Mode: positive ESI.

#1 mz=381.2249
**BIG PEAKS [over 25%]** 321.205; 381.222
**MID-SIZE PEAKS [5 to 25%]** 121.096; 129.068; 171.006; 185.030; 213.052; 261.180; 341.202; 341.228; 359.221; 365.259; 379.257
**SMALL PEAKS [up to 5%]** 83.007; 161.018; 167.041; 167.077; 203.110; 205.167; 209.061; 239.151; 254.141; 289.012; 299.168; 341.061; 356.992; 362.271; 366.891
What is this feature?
Best ion formula, uncertain: C19H34NaO6+. This scan alone may not settle the call. Eluted at 6.1 min.

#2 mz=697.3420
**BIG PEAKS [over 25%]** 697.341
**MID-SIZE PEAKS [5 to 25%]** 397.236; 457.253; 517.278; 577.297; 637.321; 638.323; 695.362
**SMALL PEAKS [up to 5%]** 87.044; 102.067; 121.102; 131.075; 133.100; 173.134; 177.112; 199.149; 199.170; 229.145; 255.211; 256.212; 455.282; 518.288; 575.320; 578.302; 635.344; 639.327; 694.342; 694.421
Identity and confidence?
Best ion formula, uncertain: C33H54NaO14+. This scan alone may not settle the call. Eluted at 6.1 min.
Fragment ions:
- 87.044 = C4H7O2+
- 133.100 = C10H13+
- 177.112 = C8H17O4+
- 199.149 = C15H19+
- 199.170 = C12H23O2+
- 255.211 = C19H27+
- 397.236 = C23H34NaO4+
- 455.282 = C21H43O10+
- 457.253 = C25H38NaO6+
- 517.278 = C27H42NaO8+
- 697.341 = precursor

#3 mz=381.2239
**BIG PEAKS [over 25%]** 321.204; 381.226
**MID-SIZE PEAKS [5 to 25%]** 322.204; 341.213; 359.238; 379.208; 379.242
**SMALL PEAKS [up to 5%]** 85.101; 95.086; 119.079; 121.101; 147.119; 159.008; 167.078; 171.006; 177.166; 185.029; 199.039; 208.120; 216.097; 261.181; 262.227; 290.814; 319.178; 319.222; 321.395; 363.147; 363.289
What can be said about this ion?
Best ion formula, uncertain: C19H34NaO6+. This scan alone may not settle the call. Eluted at 6.1 min.

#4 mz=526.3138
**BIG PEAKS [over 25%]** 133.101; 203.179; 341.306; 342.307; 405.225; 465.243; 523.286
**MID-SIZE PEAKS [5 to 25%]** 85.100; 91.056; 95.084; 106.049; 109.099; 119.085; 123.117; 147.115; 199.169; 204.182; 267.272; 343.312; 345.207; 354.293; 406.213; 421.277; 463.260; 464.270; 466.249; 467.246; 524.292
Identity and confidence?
Likely the lipid LPS 18:0 (C24H48NO9P, [M+H]+). Eluted at 6.1 min.
Fragment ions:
- 85.100 = C6H13+
- 106.049 = C3H8NO3+
- 119.085 = C9H11+
- 123.117 = C9H15+
- 133.101 = C10H13+
- 199.169 = C12H23O2+
- 203.179 = C15H23+
- 341.306 = C21H41O3+
- 345.207 = C21H29O4+
- 405.225 = C16H38O9P+

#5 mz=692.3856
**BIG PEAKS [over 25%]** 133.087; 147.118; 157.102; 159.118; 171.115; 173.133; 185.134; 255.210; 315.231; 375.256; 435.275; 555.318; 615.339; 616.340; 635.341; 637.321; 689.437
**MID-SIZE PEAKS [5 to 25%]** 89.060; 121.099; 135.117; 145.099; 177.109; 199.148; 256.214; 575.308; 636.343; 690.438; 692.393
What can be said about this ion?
Best ion formula, uncertain: C33H58NO14+. This scan alone may not settle the call. Eluted at 6.1 min.
Fragment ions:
- 89.060 = C4H9O2+
- 135.117 = C10H15+
- 157.102 = C12H13+
- 159.118 = C12H15+
- 171.115 = C13H15+
- 199.148 = C15H19+
- 255.210 = C19H27+
- 315.231 = C21H31O2+
- 375.256 = C26H33NO+•
- 435.275 = C25H39O6+
- 615.339 = C31H51O12+ (loss of C2H7NO2)

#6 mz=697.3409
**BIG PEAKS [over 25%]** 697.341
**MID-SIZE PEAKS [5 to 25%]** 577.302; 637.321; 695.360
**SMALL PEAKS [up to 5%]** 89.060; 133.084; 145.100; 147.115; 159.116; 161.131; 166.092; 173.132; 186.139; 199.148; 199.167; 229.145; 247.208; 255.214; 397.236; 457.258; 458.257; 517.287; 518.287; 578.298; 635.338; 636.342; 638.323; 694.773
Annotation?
Best ion formula, uncertain: C33H54NaO14+. This scan alone may not settle the call. Eluted at 6.1 min.
Fragment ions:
- 89.060 = C4H9O2+
- 145.100 = C11H13+
- 159.116 = C12H15+
- 173.132 = C13H17+
- 199.148 = C15H19+
- 397.236 = C23H34NaO4+
- 457.258 = C25H38NaO6+
- 517.287 = C22H45O13+
- 577.302 = C31H45O10+
- 635.338 = C32H52NaO11+ (loss of CH2O3)
- 697.341 = precursor

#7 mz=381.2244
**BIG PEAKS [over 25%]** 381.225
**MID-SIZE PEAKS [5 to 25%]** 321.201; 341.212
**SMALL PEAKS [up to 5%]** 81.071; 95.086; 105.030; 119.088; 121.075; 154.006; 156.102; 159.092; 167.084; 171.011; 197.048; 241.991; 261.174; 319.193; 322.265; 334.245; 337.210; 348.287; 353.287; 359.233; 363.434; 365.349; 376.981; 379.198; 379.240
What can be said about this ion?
Best ion formula, uncertain: C19H34NaO6+. Eluted at 6.1 min.

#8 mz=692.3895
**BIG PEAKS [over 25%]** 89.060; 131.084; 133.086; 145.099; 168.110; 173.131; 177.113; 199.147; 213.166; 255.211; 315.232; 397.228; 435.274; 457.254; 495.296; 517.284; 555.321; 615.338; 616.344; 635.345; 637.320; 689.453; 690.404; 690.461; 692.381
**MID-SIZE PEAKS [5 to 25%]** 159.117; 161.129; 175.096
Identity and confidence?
Best ion formula, uncertain: C33H58NO14+. This scan alone may not settle the call. Eluted at 6.1 min.
Fragment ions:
- 89.060 = C4H9O2+
- 133.086 = C6H13O3+
- 159.117 = C12H15+
- 173.131 = C13H17+
- 175.096 = C8H15O4+
- 199.147 = C15H19+
- 255.211 = C19H27+
- 315.232 = C21H31O2+
- 435.274 = C25H39O6+
- 495.296 = C27H43O8+
- 517.284 = C22H45O13+
- 615.338 = C31H51O12+ (loss of C2H7NO2)
- 616.344 = C31H52O12+•
- 692.381 = precursor

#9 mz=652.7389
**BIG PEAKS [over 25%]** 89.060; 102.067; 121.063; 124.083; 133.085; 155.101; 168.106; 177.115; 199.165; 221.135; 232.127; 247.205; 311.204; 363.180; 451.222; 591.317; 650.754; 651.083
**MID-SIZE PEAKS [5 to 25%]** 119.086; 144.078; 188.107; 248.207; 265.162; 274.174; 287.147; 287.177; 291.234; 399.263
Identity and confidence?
Low-mass fragments fit 119.086 C9H11+, 89.060 C4H9O2+. Commonly read as 89.060 (polyethylene glycol unit), though other structures fit. No formula scored well. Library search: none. Eluted at 6.1 min.

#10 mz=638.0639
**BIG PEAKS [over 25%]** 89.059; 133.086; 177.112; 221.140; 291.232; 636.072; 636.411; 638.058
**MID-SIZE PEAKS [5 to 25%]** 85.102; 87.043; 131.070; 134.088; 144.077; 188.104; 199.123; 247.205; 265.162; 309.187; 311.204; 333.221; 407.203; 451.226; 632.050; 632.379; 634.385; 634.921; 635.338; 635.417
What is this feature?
Low-mass fragments fit 89.059 C4H9O2+, 87.043 C4H7O2+, 85.102 C6H13+. Commonly read as 89.059 (polyethylene glycol unit), though other structures fit. No formula scored well. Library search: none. Eluted at 6.2 min.

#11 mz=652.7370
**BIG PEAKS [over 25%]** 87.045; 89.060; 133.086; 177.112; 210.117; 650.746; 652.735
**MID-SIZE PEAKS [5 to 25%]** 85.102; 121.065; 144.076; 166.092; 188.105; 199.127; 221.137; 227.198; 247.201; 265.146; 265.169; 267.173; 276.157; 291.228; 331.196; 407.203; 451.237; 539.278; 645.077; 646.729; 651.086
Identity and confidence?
Low-mass fragments fit 144.076 C5H10N3O2+, 133.086 C6H13O3+, 89.060 C4H9O2+, 87.045 C4H7O2+, 85.102 C6H13+. Commonly read as 133.086 (polyethylene glycol unit), 89.060 (polyethylene glycol unit), though other structures fit. No formula scored well. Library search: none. Eluted at 6.2 min.

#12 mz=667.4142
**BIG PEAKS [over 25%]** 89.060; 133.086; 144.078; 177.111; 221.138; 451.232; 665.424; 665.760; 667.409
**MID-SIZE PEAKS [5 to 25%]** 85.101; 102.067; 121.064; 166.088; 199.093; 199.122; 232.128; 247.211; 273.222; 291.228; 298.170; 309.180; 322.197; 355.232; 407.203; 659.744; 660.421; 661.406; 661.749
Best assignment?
Low-mass fragments fit 133.086 C6H13O3+, 89.060 C4H9O2+, 85.101 C6H13+. Commonly read as 133.086 (polyethylene glycol unit), 89.060 (polyethylene glycol unit), though other structures fit. No formula scored well. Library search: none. Eluted at 6.2 min.

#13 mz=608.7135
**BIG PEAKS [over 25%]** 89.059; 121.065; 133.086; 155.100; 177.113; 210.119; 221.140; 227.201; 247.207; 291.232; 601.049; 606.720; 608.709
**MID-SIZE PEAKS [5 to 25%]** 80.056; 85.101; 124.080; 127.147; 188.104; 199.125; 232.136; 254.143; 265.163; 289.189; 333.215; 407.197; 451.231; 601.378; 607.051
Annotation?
Low-mass fragments fit 127.147 C9H19+, 121.065 C8H9O+, 89.059 C4H9O2+, 85.101 C6H13+. Commonly read as 89.059 (polyethylene glycol unit), though other structures fit. No formula scored well. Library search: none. Eluted at 6.2 min.

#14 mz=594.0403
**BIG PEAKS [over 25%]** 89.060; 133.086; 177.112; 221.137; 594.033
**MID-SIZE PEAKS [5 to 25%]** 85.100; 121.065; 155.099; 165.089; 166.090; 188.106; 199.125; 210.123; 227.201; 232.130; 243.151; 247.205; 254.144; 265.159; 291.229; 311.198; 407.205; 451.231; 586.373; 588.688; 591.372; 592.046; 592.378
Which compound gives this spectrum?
Low-mass fragments fit 89.060 C4H9O2+, 85.100 C6H13+. Commonly read as 89.060 (polyethylene glycol unit), though other structures fit. No formula scored well. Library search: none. Eluted at 6.2 min.

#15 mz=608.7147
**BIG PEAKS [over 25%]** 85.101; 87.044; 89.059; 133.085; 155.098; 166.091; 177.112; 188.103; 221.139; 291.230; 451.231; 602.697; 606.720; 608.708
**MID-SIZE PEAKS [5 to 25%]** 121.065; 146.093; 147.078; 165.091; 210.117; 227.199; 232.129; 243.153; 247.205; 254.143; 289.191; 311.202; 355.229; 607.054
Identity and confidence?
Low-mass fragments fit 121.065 C8H9O+, 89.059 C4H9O2+, 87.044 C4H7O2+, 85.101 C6H13+. Commonly read as 89.059 (polyethylene glycol unit), though other structures fit. No formula scored well. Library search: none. Eluted at 6.2 min.

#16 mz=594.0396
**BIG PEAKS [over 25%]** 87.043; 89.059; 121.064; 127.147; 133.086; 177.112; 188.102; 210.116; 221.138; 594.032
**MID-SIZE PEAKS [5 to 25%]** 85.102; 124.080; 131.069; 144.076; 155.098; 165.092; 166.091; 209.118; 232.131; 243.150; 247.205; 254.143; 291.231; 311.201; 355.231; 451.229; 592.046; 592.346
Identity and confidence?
Low-mass fragments fit 165.092 C10H13O2+, 144.076 C5H10N3O2+, 127.147 C9H19+, 89.059 C4H9O2+, 87.043 C4H7O2+, 85.102 C6H13+. Commonly read as 89.059 (polyethylene glycol unit), though other structures fit. No formula scored well. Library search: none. Eluted at 6.2 min.

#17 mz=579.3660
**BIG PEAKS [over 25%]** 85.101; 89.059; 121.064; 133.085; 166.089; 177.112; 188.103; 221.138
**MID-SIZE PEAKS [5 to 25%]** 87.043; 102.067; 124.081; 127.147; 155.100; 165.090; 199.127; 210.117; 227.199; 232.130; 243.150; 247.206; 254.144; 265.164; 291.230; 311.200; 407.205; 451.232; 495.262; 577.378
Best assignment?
Low-mass fragments fit 127.147 C9H19+, 89.059 C4H9O2+, 87.043 C4H7O2+, 85.101 C6H13+. Commonly read as 89.059 (polyethylene glycol unit), though other structures fit. No formula scored well. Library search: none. Eluted at 6.2 min.

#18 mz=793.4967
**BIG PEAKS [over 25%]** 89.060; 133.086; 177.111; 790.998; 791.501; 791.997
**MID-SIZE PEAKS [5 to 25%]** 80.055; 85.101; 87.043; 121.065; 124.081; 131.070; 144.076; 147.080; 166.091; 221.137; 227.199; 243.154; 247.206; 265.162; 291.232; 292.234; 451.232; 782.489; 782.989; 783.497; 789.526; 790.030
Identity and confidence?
Low-mass fragments fit 144.076 C5H10N3O2+, 133.086 C6H13O3+, 121.065 C8H9O+, 89.060 C4H9O2+, 85.101 C6H13+. Commonly read as 133.086 (polyethylene glycol unit), 89.060 (polyethylene glycol unit), though other structures fit. No formula scored well. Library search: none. Eluted at 6.2 min.

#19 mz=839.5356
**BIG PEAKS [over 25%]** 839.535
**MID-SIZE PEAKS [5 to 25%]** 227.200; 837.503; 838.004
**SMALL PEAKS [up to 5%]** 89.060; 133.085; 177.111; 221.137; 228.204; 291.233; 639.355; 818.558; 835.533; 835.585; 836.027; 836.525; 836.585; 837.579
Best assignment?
Best ion formula, uncertain: C40H80NaO16+. Eluted at 6.2 min.

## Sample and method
Species: Homo sapiens
Acquired on: maXis
Preparation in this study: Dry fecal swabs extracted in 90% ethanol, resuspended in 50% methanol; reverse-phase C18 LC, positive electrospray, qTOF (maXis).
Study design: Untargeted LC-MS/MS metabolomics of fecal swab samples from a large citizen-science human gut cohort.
Material: feces
Extract: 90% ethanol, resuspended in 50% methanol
Clinical group: unhealthy (not otherwise specified)
Dataset: AmericanGut3K dataset
Keywords: Fecal
